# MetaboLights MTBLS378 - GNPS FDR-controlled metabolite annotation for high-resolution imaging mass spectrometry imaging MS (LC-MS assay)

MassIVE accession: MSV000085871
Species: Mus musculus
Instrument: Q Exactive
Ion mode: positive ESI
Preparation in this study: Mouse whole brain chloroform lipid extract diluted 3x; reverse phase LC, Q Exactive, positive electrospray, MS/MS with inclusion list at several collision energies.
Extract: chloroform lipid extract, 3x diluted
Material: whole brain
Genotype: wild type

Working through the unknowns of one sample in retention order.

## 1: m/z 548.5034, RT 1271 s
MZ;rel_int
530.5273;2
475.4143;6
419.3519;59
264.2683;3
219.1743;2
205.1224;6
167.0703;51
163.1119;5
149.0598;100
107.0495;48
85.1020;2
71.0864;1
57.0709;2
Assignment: Likely Irganox 1076, CCCCCCCCCCCCCCCCCCOC(=O)CCc1cc(C(C)(C)C)c(O)c(C(C)(C)C)c1 or a close isomer (C35H62O3, [M+NH4]+). Confidence 0.73.
Possible structures for C35H62O3 [M+NH4]+ (probability): Irganox 1076, CCCCCCCCCCCCCCCCCCOC(=O)CCc1cc(C(C)(C)C)c(O)c(C(C)(C)C)c1, p=73%; octadecyl 3-(2,3-ditert-butyl-4-hydroxyphenyl)propanoate, CCCCCCCCCCCCCCCCCCOC(=O)CCc1ccc(O)c(C(C)(C)C)c1C(C)(C)C, p=5%; something else, p=22%
Assigned peaks: 475.4143: C31H55O3+ (C4H11N lost); 419.3519: C27H47O3+; 205.1224: C13H17O2+; 167.0703: C9H11O3+; 163.1119: C11H15O+; 149.0598: C9H9O2+; 107.0495: C7H7O+

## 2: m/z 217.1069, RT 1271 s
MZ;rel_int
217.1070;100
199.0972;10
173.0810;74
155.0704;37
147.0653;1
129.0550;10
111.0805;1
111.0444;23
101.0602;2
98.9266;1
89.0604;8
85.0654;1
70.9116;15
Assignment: Tentatively Lactone G (AA-DEG), O=C1CCCCC(=O)OCCOCCO1 (C10H16O5, [M+H]+). This scan alone may not settle the call. Confidence 0.58.
Possible structures for C10H16O5 [M+H]+ (probability): Lactone G (AA-DEG), O=C1CCCCC(=O)OCCOCCO1, p=58%; something else, p=42%
Assigned peaks: 217.1070: C10H17O5+ precursor; 199.0972: C10H15O4+ (H2O lost); 173.0810: C8H13O4+ (C2H4O lost); 155.0704: C8H11O3+ (C2H6O2 lost); 129.0550: C6H9O3+ (C4H8O2 lost); 111.0444: C6H7O2+; 89.0604: C4H9O2+

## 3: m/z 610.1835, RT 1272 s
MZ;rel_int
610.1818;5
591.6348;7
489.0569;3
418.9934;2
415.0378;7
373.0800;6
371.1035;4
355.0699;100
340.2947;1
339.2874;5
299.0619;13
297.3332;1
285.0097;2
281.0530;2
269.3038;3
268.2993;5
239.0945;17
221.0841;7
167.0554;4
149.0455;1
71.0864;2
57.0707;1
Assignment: Reads as siloxane background ion. Confidence 0.95.

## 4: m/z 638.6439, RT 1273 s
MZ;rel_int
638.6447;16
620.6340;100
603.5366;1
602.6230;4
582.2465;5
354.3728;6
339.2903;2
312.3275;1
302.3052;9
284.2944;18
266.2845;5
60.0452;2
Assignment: Likely the lipid Cer 41:0;O2 (C41H83NO3, [M+H]+). Confidence 0.81.
Assigned peaks: 638.6447: C41H84NO3+ precursor; 620.6340: C41H82NO2+ (H2O lost); 354.3728: C23H48NO+; 302.3052: C18H40NO2+; 284.2944: C18H38NO+; 266.2845: C18H36N+

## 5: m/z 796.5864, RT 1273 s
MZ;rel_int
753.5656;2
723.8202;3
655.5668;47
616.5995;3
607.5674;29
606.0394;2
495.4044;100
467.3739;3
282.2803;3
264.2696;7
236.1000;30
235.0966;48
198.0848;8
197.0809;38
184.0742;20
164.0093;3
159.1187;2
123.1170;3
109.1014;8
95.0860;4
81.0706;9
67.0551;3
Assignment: Ion formula probably C45H83NO8P+. Class: Glycerophospholipids. Confidence 0.88.
Assigned peaks: 655.5668: C43H75O4+; 607.5674: C39H75O4+; 495.4044: C30H55O5+; 264.2696: C18H34N+; 235.0966: C13H15O4+; 197.0809: C10H13O4+; 109.1014: C8H13+; 81.0706: C6H9+

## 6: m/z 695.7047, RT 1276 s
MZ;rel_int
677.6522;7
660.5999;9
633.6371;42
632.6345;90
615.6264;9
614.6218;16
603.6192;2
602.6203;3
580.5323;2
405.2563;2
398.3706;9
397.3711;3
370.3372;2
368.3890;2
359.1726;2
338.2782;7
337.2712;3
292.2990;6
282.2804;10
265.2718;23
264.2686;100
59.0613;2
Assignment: Tentatively the lipid Cer 44:1;O2 (C44H87NO3, [M+NH4]+). This scan alone may not settle the call. Confidence 0.58.
Assigned peaks: 632.6345: C42H82NO2+ (C2H9NO lost); 614.6218: C42H80NO+ (C2H11NO2 lost); 292.2990: C20H38N+; 282.2804: C18H36NO+; 264.2686: C18H34N+

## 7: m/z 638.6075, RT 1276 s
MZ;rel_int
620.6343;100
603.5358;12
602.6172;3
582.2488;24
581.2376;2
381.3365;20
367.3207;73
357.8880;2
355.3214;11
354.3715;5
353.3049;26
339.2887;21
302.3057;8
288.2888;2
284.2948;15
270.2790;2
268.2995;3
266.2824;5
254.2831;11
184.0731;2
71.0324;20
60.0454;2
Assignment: Ion formula probably C40H80NO4+.

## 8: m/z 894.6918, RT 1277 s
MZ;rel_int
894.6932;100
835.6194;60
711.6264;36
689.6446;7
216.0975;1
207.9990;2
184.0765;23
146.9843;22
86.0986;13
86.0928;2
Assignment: Likely the lipid PC 42:1 (C50H98NO8P, [M+Na]+). This ion alone may not settle the call. Confidence 0.89.
Assigned peaks: 894.6932: C50H98NNaO8P+ precursor; 835.6194: C47H89NaO8P+ (C3H9N lost); 146.9843: C4H4O4P+

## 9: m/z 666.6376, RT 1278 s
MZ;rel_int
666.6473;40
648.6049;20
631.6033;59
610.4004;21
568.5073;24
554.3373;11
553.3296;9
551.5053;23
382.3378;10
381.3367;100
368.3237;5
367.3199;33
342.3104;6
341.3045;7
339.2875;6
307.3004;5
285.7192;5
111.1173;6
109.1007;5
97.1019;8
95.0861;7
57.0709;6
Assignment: Likely formula C42H80O4 ([M+NH4]+, ion C42H84NO4+). Confidence 0.97.
Assigned peaks: 666.6473: C42H84NO4+ precursor; 631.6033: C42H79O3+ (H2O + NH3 lost); 551.5053: C35H67O4+; 381.3367: C24H45O3+; 367.3199: C23H43O3+; 341.3045: C21H41O3+; 307.3004: C21H39O+; 111.1173: C8H15+; 109.1007: C8H13+; 97.1019: C7H13+; 95.0861: C7H11+

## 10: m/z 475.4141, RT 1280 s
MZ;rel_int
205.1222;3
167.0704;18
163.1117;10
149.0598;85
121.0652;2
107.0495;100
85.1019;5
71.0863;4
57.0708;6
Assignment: Likely octadecyl 3-(3-tert-butyl-4-hydroxyphenyl)propanoate, CCCCCCCCCCCCCCCCCCOC(=O)CCc1ccc(O)c(C(C)(C)C)c1 or a close isomer (C31H54O3, [M+H]+). Confidence 0.71.
Possible structures for C31H54O3 [M+H]+ (probability): octadecyl 3-(3-tert-butyl-4-hydroxyphenyl)propanoate, CCCCCCCCCCCCCCCCCCOC(=O)CCc1ccc(O)c(C(C)(C)C)c1, p=71%; tetradecyl 3-(3,5-ditert-butyl-4-hydroxyphenyl)propanoate, CCCCCCCCCCCCCCOC(=O)CCc1cc(C(C)(C)C)c(O)c(C(C)(C)C)c1, p=4%; something else, p=25%
Assigned peaks: 167.0704: C9H11O3+; 163.1117: C11H15O+; 149.0598: C9H9O2+; 107.0495: C7H7O+; 85.1019: C6H13+; 71.0863: C5H11+; 57.0708: C4H9+

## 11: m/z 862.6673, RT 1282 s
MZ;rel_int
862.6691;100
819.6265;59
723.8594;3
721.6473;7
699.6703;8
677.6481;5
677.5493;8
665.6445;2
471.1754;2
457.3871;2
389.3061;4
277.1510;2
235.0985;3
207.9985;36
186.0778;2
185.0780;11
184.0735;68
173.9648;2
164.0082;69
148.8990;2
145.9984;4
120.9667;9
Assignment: Ion formula probably C51H93NO7P+. Confidence 0.51.
Assigned peaks: 862.6691: C51H93NO7P+ precursor; 819.6265: C49H88O7P+ (C2H5N lost); 699.6703: C50H85N+•; 677.5493: C38H78O7P+; 389.3061: C25H41O3+

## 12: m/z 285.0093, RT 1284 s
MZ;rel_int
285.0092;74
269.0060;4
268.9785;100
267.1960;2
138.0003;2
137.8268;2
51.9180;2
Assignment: Reads as inorganic or metal-containing ion. Confidence 0.65.

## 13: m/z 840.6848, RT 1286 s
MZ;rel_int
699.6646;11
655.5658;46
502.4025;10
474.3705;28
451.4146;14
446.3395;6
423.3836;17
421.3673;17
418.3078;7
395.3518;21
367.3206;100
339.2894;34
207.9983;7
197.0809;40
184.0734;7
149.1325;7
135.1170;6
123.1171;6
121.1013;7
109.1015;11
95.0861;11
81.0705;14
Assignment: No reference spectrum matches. No confident formula. Mass differences fit C2H8NO4P to 699.6646. Small ions: 149.1325 C11H17+, 135.1170 C10H15+, 123.1171 C9H15+, 121.1013 C9H13+, 109.1015 C8H13+, 95.0861 C7H11+, 81.0705 C6H9+.

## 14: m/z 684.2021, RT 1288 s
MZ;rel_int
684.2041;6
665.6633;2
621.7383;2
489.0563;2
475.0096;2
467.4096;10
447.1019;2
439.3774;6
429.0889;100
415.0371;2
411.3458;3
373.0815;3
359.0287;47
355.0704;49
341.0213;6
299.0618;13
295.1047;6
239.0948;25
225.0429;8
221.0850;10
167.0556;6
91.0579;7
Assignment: Reads as siloxane background ion. Confidence 0.95.

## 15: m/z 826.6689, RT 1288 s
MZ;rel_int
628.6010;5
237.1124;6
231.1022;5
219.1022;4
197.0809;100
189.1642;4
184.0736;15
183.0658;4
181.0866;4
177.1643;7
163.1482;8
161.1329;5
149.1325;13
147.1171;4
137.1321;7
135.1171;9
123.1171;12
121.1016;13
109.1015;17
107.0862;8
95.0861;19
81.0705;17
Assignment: Ion formula probably C48H93NO7P+. This ion alone may not settle the call. Confidence 0.66.
Assigned peaks: 628.6010: C42H78NO2+; 237.1124: C13H17O4+; 231.1022: C14H15O3+; 219.1022: C13H15O3+; 197.0809: C10H13O4+; 189.1642: C14H21+; 183.0658: C9H11O4+; 177.1643: C13H21+; 163.1482: C12H19+; 161.1329: C12H17+; 149.1325: C11H17+; 137.1321: C10H17+; 135.1171: C10H15+; 123.1171: C9H15+; 121.1016: C9H13+; 109.1015: C8H13+; 107.0862: C8H11+; 95.0861: C7H11+; 81.0705: C6H9+

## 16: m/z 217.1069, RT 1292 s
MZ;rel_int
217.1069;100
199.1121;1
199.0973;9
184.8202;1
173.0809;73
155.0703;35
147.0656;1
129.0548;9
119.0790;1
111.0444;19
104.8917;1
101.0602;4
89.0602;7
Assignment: Tentatively Lactone G (AA-DEG), O=C1CCCCC(=O)OCCOCCO1 (C10H16O5, [M+H]+). This scan alone may not settle the call. Confidence 0.58.
Possible structures for C10H16O5 [M+H]+ (probability): Lactone G (AA-DEG), O=C1CCCCC(=O)OCCOCCO1, p=58%; something else, p=42%
Assigned peaks: 217.1069: C10H17O5+ precursor; 199.0973: C10H15O4+ (H2O lost); 173.0809: C8H13O4+ (C2H4O lost); 155.0703: C8H11O3+ (C2H6O2 lost); 129.0548: C6H9O3+ (C4H8O2 lost); 111.0444: C6H7O2+; 101.0602: C5H9O2+; 89.0602: C4H9O2+

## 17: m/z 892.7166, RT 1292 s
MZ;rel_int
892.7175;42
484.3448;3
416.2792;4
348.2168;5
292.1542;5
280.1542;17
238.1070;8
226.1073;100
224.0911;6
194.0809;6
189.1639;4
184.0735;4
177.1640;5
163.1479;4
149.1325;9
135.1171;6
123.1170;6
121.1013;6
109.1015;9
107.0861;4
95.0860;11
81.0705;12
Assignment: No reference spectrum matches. No confident formula. Small ions: 149.1325 C11H17+, 135.1171 C10H15+, 123.1170 C9H15+, 121.1013 C9H13+, 109.1015 C8H13+, 95.0860 C7H11+, 81.0705 C6H9+.

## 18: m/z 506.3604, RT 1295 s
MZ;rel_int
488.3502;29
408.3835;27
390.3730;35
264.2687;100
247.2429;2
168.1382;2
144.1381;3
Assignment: Likely the lipid CerP 26:1;O2 (C26H52NO6P, [M+H]+). Confidence 0.80.
Assigned peaks: 488.3502: C26H51NO5P+ (H2O lost); 408.3835: C26H50NO2+ (H3PO4 lost); 264.2687: C18H34N+

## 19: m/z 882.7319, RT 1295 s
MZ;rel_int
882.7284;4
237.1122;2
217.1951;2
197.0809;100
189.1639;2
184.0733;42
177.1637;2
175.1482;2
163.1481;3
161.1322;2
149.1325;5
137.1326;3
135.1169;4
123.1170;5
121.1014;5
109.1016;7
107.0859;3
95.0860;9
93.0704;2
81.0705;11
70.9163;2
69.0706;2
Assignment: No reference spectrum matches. No confident formula. Small ions: 149.1325 C11H17+, 121.1014 C9H13+, 109.1016 C8H13+, 95.0860 C7H11+, 81.0705 C6H9+.

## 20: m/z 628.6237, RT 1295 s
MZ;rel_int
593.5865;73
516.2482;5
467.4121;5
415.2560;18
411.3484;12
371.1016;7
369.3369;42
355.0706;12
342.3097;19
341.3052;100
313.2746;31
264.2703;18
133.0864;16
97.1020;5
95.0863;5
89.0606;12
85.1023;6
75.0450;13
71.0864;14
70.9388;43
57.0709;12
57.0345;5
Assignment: Ion formula probably C39H82NO4+.
Assigned peaks: 593.5865: C39H77O3+ (H2O + NH3 lost); 341.3052: C21H41O3+; 313.2746: C19H37O3+; 97.1020: C7H13+; 95.0863: C7H11+; 75.0450: C3H7O2+; 71.0864: C5H11+; 57.0709: C4H9+

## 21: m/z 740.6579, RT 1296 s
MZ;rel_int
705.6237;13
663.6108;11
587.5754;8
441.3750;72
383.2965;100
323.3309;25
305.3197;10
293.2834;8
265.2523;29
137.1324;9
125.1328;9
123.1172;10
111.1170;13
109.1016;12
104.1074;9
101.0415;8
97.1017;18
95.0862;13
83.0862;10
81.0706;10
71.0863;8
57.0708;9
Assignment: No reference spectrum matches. No confident formula. Small ions: 137.1324 C10H17+, 125.1328 C9H17+, 123.1172 C9H15+, 111.1170 C8H15+, 109.1016 C8H13+, 104.1074 C5H14NO+, 97.1017 C7H13+, 95.0862 C7H11+, 83.0862 C6H11+, 81.0706 C6H9+.

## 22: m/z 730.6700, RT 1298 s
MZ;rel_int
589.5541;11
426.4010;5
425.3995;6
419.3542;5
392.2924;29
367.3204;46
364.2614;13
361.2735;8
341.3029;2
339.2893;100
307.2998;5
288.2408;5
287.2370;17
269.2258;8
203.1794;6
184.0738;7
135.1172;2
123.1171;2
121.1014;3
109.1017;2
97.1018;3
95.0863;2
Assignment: Ion formula probably C47H88NO4+. This ion alone may not settle the call. Confidence 0.51.
Assigned peaks: 589.5541: C39H73O3+; 425.3995: C27H53O3+; 392.2924: C24H40O4+•; 367.3204: C23H43O3+; 364.2614: C22H36O4+•; 361.2735: C23H37O3+; 339.2893: C21H39O3+; 307.2998: C21H39O+; 287.2370: C20H31O+; 269.2258: C20H29+; 203.1794: C15H23+
